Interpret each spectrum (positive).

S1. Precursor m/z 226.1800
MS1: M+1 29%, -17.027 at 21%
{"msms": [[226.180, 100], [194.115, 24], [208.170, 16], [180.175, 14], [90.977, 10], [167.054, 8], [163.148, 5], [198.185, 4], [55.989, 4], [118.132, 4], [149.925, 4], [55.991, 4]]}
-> Ion formula C13H24NO2+; adduct and structure open. A better scan would help confirm this. It comes off at 1.7 min. Energy setting: 23.

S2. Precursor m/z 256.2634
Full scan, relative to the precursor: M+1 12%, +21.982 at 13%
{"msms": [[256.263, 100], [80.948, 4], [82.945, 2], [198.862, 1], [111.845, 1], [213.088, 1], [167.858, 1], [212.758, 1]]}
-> Ion formula probably C16H34NO+. A better scan would help confirm this. It comes off at 1.7 min. Energy setting: 23.

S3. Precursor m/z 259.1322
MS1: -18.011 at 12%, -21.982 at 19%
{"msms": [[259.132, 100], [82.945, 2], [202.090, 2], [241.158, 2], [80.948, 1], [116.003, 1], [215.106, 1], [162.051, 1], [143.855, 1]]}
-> Ion formula probably C16H19O3+. A better scan would help confirm this. It comes off at 1.7 min. Energy setting: 23.

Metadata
Organism: Homo sapiens
Mass spectrometer: Thermo Orbitrap Exploris 240
Preparation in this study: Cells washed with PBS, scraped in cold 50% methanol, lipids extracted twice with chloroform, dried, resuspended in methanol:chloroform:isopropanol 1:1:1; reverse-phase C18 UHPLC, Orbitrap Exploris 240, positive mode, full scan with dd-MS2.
Treatment: HCMV infection (TB40/E-GFP)
Material: cultured fibroblast cells
Time: 48 hours post infection
Strain: HFF-hTERT fibroblasts
Sample: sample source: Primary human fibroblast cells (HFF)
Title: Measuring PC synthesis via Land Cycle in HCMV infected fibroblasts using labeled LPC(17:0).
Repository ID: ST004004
